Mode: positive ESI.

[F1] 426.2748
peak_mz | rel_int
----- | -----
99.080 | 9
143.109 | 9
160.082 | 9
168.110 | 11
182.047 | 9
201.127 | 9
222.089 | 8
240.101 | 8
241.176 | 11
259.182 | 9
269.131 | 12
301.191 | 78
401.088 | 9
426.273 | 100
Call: Unassigned. Retention time: 3.8 min.

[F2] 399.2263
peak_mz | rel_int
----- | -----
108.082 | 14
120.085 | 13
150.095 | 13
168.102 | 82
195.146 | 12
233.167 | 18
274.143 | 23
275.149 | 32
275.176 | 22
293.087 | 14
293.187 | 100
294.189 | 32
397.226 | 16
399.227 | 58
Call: Ion C23H31N2O4+, likely [M+H]+ of C23H30N2O4; structure open. A better scan would help confirm this. Estimated probability 0.74. Retention time: 3.9 min.
Peak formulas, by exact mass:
108.082 C7H10N+
168.102 C9H14NO2+
274.143 C16H20NO3+
275.176 C16H23N2O2+
293.187 C16H25N2O3+
399.227 precursor

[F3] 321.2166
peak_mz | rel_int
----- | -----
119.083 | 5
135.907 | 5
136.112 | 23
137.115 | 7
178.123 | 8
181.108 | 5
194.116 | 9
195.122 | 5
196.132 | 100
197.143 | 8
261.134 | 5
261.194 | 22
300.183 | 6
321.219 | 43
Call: Formula candidates: C18H29N2O3+ (score 0.78, explains 50%). Top candidate: [M+H]+ of C18H28N2O3. Assuming C18H29N2O3+: assigned ions: 196.132 C11H18NO2+, 178.123 C11H16NO+, 136.112 C9H14N+. Precursor loses C2H4O2 to 261.194. Retention time: 3.9 min.

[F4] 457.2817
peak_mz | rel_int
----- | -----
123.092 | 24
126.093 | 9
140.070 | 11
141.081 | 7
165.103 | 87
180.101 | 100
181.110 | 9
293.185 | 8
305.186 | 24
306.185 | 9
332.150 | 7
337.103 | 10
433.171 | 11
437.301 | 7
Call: Fragments with one fitting formula: 123.092 C7H11N2+. Retention time: 4.0 min.

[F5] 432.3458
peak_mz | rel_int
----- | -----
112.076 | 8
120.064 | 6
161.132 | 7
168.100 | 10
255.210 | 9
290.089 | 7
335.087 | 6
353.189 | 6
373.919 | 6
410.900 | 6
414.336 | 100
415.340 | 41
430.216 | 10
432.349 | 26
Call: Tentative composition C27H46NO3+. Estimated probability 0.84. Retention time: 4.0 min.
Peak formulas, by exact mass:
112.076 C6H10NO+
161.132 C12H17+
255.210 C19H27+
414.336 C27H44NO2+ (loss of H2O)
432.349 precursor

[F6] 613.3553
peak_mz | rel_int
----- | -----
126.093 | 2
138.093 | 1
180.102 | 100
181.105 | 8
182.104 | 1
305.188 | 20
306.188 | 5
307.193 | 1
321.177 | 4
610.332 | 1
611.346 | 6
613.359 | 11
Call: Ion C33H49N4O7+, likely [M+H]+ of C33H48N4O7; structure open. Estimated probability 0.70. Retention time: 4.0 min.
Peak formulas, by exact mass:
180.102 C10H14NO2+
305.188 C17H25N2O3+
306.188 C21H24NO+
613.359 precursor

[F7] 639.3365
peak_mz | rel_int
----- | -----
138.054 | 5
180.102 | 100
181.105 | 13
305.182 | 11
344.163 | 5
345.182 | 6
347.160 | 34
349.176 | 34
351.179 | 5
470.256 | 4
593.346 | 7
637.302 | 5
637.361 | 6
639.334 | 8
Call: Ion C34H47N4O8+, likely [M+H]+ of C34H46N4O8; structure open. A better scan would help confirm this. Estimated probability 0.71. Retention time: 4.1 min.
Peak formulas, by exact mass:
138.054 C7H8NO2+
180.102 C10H14NO2+
305.182 C12H25N4O5+
347.160 C18H23N2O5+
349.176 C18H25N2O5+
470.256 C27H36NO6+
639.334 precursor

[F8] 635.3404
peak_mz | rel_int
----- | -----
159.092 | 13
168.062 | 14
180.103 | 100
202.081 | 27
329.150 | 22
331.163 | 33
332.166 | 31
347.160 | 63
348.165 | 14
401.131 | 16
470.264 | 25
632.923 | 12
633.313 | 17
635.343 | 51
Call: Tentative composition C33H48N4NaO7+. Another ion of the same compound would help confirm this. Estimated probability 0.68. Retention time: 4.1 min.
Peak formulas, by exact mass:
159.092 C10H11N2+
180.103 C10H14NO2+
635.343 precursor

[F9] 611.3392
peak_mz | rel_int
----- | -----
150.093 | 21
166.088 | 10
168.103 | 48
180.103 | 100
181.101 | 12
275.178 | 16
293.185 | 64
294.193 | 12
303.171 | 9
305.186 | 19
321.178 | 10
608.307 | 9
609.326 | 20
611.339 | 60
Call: Tentative composition C33H47N4O7+. A better scan would help confirm this. Estimated probability 0.73. Retention time: 4.1 min.
Peak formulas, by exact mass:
166.088 C9H12NO2+
168.103 C9H14NO2+
180.103 C10H14NO2+
181.101 C14H13+
293.185 C16H25N2O3+
303.171 C17H23N2O3+
305.186 C17H25N2O3+
321.178 C12H25N4O6+
611.339 precursor

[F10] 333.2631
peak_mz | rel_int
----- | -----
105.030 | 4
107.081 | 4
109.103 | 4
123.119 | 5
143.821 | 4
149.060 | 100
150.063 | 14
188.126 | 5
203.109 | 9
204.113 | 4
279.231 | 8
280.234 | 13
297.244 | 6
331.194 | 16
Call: Tentative composition C18H37O5+. A better scan would help confirm this. Retention time: 4.2 min.

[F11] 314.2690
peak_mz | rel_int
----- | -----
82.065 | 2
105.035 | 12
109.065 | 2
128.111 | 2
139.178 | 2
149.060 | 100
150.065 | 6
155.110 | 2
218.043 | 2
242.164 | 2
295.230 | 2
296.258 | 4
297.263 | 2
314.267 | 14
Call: Tentative composition C18H36NO3+. A better scan would help confirm this. Retention time: 4.3 min.

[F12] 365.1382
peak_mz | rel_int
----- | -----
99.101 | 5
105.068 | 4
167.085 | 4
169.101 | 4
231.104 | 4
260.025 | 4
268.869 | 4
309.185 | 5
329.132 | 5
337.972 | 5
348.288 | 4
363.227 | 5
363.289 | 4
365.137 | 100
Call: Tentative composition C20H22NaO5+. Another ion of the same compound would help confirm this. Retention time: 4.3 min.

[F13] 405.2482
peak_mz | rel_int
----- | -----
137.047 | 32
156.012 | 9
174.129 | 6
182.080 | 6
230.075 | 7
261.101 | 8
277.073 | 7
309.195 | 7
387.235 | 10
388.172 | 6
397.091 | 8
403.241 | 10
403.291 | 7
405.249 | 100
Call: Unassigned. Retention time: 4.3 min.

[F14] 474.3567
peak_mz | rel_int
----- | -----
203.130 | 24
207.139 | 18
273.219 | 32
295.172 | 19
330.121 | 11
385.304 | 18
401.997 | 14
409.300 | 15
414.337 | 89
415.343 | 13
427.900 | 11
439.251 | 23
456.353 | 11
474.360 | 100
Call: Tentative composition C29H48NO4+. Retention time: 4.4 min.

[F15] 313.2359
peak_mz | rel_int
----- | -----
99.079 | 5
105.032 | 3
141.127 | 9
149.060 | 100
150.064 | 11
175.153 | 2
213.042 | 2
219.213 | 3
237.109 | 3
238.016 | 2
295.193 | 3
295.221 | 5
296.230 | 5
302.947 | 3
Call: Ion C18H33O4+, likely [M+H]+ of C18H32O4; structure open. A better scan would help confirm this. Estimated probability 0.77. Retention time: 4.4 min.
Peak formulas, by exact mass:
99.079 C6H11O+
141.127 C9H17O+
149.060 C9H9O2+

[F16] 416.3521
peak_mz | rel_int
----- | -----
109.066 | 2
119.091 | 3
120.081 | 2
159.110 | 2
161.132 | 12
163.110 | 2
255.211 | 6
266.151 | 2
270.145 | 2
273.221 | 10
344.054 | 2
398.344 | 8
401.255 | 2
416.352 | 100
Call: Tentatively Tomatidine, CC1CCC2(NC1)OC1CC3C4CCC5CC(O)CCC5(C)C4CCC3(C)C1C2C (C27H45NO2, [M+H]+). Retention time: 4.4 min.

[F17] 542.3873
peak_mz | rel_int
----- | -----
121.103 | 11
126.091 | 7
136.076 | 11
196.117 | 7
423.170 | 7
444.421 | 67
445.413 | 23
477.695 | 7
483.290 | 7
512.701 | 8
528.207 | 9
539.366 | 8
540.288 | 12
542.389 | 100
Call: The ion is C30H56NO5S+. A better scan would help confirm this. Retention time: 4.4 min.

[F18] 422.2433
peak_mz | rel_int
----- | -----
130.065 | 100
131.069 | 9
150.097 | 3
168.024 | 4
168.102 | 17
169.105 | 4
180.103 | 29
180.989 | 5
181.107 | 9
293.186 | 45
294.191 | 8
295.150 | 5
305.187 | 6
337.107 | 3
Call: Ion C25H32N3O3+, likely [M+H]+ of C25H31N3O3; structure open. Estimated probability 0.87. Retention time: 4.4 min.
Peak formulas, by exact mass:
130.065 C9H8N+
168.102 C9H14NO2+
180.103 C10H14NO2+
293.186 C16H25N2O3+
295.150 C23H19+
305.187 C17H25N2O3+

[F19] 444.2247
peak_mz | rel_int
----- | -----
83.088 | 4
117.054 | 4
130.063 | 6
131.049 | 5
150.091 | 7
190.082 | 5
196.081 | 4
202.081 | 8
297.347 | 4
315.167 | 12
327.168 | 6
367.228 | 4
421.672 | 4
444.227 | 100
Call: Ion C25H31N3NaO3+, likely [M+Na]+ of C25H31N3O3; structure open. Another ion of the same compound would help confirm this. Estimated probability 0.84. Retention time: 4.4 min.
Peak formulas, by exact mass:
117.054 C5H9O3+
130.063 C7H9NNa+
131.049 C9H7O+
150.091 C9H12NO+
315.167 C16H24N2NaO3+
367.228 C24H31O3+ (loss of CN3Na)
444.227 precursor

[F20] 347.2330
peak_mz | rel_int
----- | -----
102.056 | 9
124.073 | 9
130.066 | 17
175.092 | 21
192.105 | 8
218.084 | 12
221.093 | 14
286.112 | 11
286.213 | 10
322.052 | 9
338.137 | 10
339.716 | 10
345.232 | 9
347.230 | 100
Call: Tentative composition C20H31N2O3+. Retention time: 4.6 min.

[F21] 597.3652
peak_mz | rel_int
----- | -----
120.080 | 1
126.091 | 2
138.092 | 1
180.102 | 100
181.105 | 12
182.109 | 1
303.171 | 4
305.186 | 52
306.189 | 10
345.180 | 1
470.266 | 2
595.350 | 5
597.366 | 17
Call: [M+H]+ of C33H48N4O6, probably Stercobilinogen, CCC1C(=O)NC(Cc2[nH]c(Cc3[nH]c(CC4NC(=O)C(C)C4CC)c(C)c3CCC(=O)O)c(CCC(=O)O)c2C)C1C. Class: Tetrapyrroles and derivatives. Estimated probability 0.72. Retention time: 4.7 min.
Peak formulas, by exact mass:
180.102 C10H14NO2+
303.171 C17H23N2O3+
305.186 C17H25N2O3+
597.366 precursor
Chance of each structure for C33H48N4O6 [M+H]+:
Stercobilinogen, CCC1C(=O)NC(Cc2[nH]c(Cc3[nH]c(CC4NC(=O)C(C)C4CC)c(C)c3CCC(=O)O)c(CCC(=O)O)c2C)C1C (0.72)
not listed (0.28)

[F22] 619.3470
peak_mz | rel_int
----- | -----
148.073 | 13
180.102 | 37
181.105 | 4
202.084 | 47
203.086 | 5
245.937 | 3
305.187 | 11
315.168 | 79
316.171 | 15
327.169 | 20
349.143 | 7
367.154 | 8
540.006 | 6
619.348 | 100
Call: Tentatively Stercobilinogen, CCC1C(=O)NC(Cc2[nH]c(Cc3[nH]c(CC4NC(=O)C(C)C4CC)c(C)c3CCC(=O)O)c(CCC(=O)O)c2C)C1C (C33H48N4O6, [M+Na]+). Estimated probability 0.68. Retention time: 4.7 min.
Peak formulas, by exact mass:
148.073 C7H11NNaO+
180.102 C10H14NO2+
202.084 C10H13NNaO2+
619.348 precursor
Chance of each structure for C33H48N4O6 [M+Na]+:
Stercobilinogen, CCC1C(=O)NC(Cc2[nH]c(Cc3[nH]c(CC4NC(=O)C(C)C4CC)c(C)c3CCC(=O)O)c(CCC(=O)O)c2C)C1C (0.68)
not listed (0.32)

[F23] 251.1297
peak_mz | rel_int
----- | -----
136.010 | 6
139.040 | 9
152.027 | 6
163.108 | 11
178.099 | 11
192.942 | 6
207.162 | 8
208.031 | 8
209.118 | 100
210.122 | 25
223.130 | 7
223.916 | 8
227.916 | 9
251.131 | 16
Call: Tentative composition C14H19O4+. A better scan would help confirm this. Estimated probability 0.75. Retention time: 4.8 min.
Peak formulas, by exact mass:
139.040 C7H7O3+
209.118 C12H17O3+ (loss of C2H2O)
251.131 precursor
Chance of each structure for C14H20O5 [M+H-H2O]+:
CCCCCc1oc(CCC(=O)O)c(C(=O)O)c1C (0.13)
not listed (0.87)

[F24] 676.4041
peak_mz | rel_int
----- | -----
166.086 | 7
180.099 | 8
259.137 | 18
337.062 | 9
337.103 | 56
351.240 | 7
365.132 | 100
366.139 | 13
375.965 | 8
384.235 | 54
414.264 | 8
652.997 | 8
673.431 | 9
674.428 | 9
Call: Formula candidates: C37H58NO10+ (score 0.09, explains 73%). Retention time: 4.8 min.

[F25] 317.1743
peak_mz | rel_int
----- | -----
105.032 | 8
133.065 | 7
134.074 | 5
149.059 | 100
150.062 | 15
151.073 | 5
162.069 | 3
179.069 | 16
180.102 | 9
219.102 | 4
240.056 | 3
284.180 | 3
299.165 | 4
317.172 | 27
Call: Tentative composition C19H25O4+. Estimated probability 0.63. Retention time: 4.8 min.
Peak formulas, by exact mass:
105.032 C7H5O+
133.065 C9H9O+
149.059 C9H9O2+
179.069 C10H11O3+
317.172 precursor

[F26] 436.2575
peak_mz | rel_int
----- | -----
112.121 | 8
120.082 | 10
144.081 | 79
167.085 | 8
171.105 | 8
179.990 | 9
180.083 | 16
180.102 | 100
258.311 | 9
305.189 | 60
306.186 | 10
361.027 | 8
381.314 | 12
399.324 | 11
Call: Fragments with one fitting formula: 144.081 C10H10N+, 120.082 C8H10N+. Retention time: 4.9 min.

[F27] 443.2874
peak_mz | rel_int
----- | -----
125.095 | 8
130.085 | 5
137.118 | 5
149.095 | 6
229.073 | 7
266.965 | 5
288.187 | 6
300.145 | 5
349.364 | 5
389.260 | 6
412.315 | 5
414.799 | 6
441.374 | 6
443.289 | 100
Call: Tentative composition C24H40N2NaO4+. Another ion of the same compound would help confirm this. Retention time: 4.9 min.

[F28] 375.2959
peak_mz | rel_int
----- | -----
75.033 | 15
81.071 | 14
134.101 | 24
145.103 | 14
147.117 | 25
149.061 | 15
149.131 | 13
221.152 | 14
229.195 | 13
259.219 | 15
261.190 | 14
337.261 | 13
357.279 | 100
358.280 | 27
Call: Fragments with one fitting formula: 147.117 C11H15+, 81.071 C6H9+. Retention time: 4.9 min.

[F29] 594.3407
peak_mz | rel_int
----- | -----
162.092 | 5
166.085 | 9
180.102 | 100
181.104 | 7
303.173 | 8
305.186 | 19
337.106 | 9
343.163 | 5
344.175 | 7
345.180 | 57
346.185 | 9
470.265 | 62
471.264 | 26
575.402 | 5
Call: Formula candidates: C28H53NO10P+ (score 0.16, explains 85%). Retention time: 5.1 min.

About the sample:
Organism or sample type: Homo sapiens
Mass spectrometer: impact
Clinical group: healthy
Material: feces
Extract: ethanol-water (9:1)
Time: day 18
Method: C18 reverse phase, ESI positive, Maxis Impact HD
Data set: Malawi Legume Study
Repository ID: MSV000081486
